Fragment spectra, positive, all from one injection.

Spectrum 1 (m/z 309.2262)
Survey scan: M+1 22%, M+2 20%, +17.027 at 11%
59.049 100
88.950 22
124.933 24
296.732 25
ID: [M+H]+ of C15H32O6; best candidate, uncertain: PPG (5), CC(O)COC(C)COC(C)COC(C)COC(C)CO. Observed at 785 s. Collision energy 35.
Fragment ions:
59.049 C3H7O+
Possible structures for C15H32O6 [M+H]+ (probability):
51% PPG (5), CC(O)COC(C)COC(C)COC(C)COC(C)CO
49% none of these

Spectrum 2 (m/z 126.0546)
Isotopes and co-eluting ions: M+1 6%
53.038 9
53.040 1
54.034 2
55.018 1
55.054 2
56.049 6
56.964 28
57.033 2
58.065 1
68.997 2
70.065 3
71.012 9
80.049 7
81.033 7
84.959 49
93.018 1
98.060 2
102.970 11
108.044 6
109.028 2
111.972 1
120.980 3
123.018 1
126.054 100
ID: Likely formula C6H7NO2 ([M+H]+, ion C6H8NO2+). Observed at 787 s. Collision energy 35.

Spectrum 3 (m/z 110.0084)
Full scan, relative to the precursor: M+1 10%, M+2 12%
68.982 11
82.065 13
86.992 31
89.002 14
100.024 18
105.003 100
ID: Probably not a sample metabolite as such: magnesium adduct ion, MgC3H4NO2+. Observed at 785 s. Collision energy 35.

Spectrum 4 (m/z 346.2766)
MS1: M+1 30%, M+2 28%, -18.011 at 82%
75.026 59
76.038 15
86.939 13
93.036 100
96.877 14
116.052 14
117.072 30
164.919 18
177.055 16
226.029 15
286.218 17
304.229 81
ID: Neutral losses: C3H6 to 304.229. Tentative formulas, best first: C19H40NO2S+ (63% of fragment height). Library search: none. Observed at 785 s. Collision energy 35.

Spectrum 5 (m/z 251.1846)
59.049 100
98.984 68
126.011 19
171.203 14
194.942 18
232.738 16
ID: Composition C12H27O5+; not identified further. A better scan would help confirm this. Observed at 787 s. Collision energy 35.

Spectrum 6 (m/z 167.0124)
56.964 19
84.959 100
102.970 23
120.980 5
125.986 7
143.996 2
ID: Reads as inorganic or metal-containing ion. Observed at 786 s. Collision energy 35.

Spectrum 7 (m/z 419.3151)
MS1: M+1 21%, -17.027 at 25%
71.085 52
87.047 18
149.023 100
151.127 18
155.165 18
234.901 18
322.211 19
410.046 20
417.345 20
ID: Best ion formula, uncertain: C26H43O4+. Observed at 786 s. Collision energy 35.
Fragment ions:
71.085 C5H11+
149.023 C8H5O3+
Possible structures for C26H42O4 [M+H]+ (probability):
30% Diisononyl phthalate, CC(C)CCCCCCOC(=O)c1ccccc1C(=O)OCCCCCCC(C)C
70% none of these

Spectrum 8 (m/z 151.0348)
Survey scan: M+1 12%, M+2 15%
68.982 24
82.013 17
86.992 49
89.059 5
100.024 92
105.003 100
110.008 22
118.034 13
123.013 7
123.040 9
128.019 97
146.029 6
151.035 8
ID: Probably not a sample metabolite as such: magnesium adduct ion, MgC5H7N2O2+. Observed at 785 s. Collision energy 35.

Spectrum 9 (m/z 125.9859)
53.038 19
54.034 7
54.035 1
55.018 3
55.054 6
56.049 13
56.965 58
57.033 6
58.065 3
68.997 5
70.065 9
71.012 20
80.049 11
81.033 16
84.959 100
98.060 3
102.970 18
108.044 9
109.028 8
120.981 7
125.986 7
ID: Probably not a sample metabolite as such: calcium adduct ion, CaC3H4NO2+. The spectrum may be mixed. Observed at 788 s. Collision energy 35.

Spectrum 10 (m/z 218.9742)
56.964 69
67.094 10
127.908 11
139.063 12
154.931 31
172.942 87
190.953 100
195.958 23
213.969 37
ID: Reads as inorganic or metal-containing ion. Observed at 787 s. Collision energy 35.

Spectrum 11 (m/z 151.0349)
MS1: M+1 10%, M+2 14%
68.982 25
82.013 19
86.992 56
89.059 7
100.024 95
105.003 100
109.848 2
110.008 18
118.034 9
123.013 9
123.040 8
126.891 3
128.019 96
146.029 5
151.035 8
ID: Probably not a sample metabolite as such: magnesium adduct ion, MgC5H7N2O2+. Observed at 788 s. Collision energy 35.

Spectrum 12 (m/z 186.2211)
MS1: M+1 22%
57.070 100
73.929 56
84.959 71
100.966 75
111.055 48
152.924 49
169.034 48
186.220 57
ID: Best ion formula, uncertain: C12H28N+. Some main peaks are unassigned, so the spectrum may be mixed. Observed at 788 s. Collision energy 35.

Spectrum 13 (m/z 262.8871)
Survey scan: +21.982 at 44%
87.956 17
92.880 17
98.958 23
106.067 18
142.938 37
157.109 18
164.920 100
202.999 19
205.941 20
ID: Reads as inorganic or metal-containing ion. Observed at 786 s. Collision energy 35.

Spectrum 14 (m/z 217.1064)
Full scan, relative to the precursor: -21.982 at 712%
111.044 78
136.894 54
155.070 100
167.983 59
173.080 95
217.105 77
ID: Likely formula C10H16O5 ([M+H]+, ion C10H17O5+). A better scan would help confirm this. Observed at 787 s. Collision energy 35.
Fragment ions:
111.044 C6H7O2+ loss of C4H10O3
155.070 C8H11O3+ loss of C2H6O2
173.080 C8H13O4+ loss of C2H4O
217.105 C10H17O5+ precursor
Possible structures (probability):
30% Lactone G (AA-DEG), O=C1CCCCC(=O)OCCOCCO1 as [M+H]+
12% bis(2-hydroxyethyl) hexanedioate, O=C(CCCCC(=O)OCCO)OCCO as [M+H-H2O]+
58% none of these

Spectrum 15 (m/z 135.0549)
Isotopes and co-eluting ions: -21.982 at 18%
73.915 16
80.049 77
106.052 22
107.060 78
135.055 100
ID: Likely formula C7H6N2O ([M+H]+, ion C7H7N2O+). Observed at 788 s. Collision energy 35.
Fragment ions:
80.049 C5H6N+ loss of C2HNO
106.052 C6H6N2+•
107.060 C6H7N2+ loss of CO
135.055 C7H7N2O+ precursor

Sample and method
Source: Homo sapiens
Mass spectrometer: Obitrap ID-X Tribrid
Decomposition stage: Fresh
Method: HILIC, positive ESI, metabolomics
Clinical group: deceased body donor
Time: 2-10 days (fresh, pre-placement)
Material: tibial bone
Data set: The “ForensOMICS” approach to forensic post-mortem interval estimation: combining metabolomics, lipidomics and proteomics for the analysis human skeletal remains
